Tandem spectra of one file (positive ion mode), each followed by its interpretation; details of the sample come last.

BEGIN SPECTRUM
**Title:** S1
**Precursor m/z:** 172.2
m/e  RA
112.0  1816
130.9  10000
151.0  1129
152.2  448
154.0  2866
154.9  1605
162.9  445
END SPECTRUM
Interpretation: Ion formula probably C10H22NO+. tR 3224 s. Collision energy 35.

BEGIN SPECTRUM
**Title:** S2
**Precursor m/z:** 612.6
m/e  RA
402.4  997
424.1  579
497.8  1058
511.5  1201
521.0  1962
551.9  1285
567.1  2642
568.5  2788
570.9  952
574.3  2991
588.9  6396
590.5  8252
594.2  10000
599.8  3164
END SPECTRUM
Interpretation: Reads as inorganic or metal-containing ion. tR 3240 s. Collision energy 35.

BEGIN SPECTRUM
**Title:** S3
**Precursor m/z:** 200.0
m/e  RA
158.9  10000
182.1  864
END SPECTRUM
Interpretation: Reads as inorganic or metal-containing ion. tR 3245 s. Collision energy 35.

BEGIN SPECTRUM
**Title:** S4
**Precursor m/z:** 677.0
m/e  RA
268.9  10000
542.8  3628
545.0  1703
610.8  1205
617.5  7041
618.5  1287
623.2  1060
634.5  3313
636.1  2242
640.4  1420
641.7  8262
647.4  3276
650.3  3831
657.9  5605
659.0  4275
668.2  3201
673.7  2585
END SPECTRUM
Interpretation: Reads as inorganic or metal-containing ion. tR 3251 s. Collision energy 35.

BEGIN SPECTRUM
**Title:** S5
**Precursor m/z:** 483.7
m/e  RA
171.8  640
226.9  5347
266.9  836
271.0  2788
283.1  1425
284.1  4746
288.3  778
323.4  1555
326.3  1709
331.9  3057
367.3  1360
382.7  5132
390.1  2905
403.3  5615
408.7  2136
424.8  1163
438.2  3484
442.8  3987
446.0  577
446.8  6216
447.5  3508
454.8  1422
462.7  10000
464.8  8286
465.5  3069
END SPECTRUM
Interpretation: Reads as inorganic or metal-containing ion. The spectrum may be mixed. tR 3265 s. Collision energy 35.

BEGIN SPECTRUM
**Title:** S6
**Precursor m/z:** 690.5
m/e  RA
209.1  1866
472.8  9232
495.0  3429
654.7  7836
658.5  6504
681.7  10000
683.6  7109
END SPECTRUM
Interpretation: Reads as inorganic or metal-containing ion. tR 3278 s. Collision energy 35.

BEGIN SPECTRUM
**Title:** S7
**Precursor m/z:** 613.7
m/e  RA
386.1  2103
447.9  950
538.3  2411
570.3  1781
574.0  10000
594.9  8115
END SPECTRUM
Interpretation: Reads as inorganic or metal-containing ion. The spectrum may be mixed. tR 3301 s. Collision energy 35.

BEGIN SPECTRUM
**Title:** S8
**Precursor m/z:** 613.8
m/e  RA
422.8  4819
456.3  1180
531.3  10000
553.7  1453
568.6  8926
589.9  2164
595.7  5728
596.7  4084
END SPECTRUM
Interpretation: Reads as inorganic or metal-containing ion. The spectrum may be mixed. tR 3367 s. Collision energy 35.

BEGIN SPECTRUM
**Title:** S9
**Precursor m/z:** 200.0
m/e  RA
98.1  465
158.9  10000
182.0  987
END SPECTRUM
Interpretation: Reads as inorganic or metal-containing ion. tR 3386 s. Collision energy 35.

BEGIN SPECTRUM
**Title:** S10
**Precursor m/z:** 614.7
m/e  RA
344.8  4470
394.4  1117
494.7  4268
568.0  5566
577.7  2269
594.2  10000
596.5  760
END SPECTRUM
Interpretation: Reads as inorganic or metal-containing ion. tR 3434 s. Collision energy 35.

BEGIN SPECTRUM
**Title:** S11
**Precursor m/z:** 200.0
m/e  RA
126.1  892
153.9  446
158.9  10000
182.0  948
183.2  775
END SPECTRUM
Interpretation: Reads as inorganic or metal-containing ion. tR 3434 s. Collision energy 35.

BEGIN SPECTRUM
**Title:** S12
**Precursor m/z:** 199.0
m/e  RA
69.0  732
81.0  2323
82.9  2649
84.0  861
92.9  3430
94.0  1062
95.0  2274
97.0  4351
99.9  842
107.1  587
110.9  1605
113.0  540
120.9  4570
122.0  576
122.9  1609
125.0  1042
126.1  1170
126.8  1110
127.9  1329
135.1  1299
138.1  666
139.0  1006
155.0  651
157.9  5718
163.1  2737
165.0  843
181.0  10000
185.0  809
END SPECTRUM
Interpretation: Reads as inorganic or metal-containing ion. tR 3442 s. Collision energy 35.

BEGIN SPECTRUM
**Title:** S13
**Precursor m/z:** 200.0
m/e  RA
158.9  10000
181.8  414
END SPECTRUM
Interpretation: Reads as inorganic or metal-containing ion. tR 3466 s. Collision energy 35.

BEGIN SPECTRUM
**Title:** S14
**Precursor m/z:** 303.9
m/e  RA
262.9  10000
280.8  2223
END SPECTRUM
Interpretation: Reads as inorganic or metal-containing ion. tR 3496 s. Collision energy 35.

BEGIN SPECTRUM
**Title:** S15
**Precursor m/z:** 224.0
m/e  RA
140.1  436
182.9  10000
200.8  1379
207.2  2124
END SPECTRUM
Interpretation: Reads as inorganic or metal-containing ion. tR 3519 s. Collision energy 35.

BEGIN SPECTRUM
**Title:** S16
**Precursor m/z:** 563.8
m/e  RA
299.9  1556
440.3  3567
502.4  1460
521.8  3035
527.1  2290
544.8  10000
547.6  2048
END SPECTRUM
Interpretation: Reads as inorganic or metal-containing ion. tR 3541 s. Collision energy 35.

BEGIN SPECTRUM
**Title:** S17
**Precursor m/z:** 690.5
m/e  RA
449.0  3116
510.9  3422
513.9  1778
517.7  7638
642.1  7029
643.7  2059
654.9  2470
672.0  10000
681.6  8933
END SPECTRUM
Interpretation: Reads as inorganic or metal-containing ion. The spectrum may be mixed. tR 3595 s. Collision energy 35.

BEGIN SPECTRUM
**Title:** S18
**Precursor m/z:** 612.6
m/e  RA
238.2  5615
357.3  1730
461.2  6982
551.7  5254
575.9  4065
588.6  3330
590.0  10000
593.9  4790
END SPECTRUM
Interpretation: Reads as inorganic or metal-containing ion. tR 3602 s. Collision energy 35.

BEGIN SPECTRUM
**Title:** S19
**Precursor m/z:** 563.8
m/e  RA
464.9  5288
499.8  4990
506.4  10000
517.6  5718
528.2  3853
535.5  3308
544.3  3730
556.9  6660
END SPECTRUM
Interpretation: Reads as inorganic or metal-containing ion. tR 3681 s. Collision energy 35.

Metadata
MS platform: LTQ-FT (Thermo Fisher Scientific)
This injection: blank or medium control
Project: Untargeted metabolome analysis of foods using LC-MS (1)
